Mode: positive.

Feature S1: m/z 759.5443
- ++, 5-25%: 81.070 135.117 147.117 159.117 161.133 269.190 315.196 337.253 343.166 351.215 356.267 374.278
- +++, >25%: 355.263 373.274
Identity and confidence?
By mass alone: 159.117 C12H15+, 135.117 C10H15+, 81.070 C6H9+. Retention time: 226 s.

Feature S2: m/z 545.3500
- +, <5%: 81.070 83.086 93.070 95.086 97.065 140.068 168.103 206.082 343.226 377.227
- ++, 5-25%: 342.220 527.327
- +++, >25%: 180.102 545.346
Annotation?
By mass alone: 93.070 C7H9+, 83.086 C6H11+, 81.070 C6H9+. Retention time: 226 s.

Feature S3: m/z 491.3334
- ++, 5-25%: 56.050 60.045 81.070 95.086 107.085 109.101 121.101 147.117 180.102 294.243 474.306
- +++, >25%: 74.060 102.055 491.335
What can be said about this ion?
Composition C27H48NaO6+; not identified further. This ion alone may not settle the call. Retention time: 227 s.

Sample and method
Source: Rattus norvegicus
Acquired on: Q Exactive
Study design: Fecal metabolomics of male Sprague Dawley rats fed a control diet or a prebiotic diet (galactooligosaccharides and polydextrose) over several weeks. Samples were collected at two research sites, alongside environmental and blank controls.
Material: feces
Dataset: ONR RatStudy
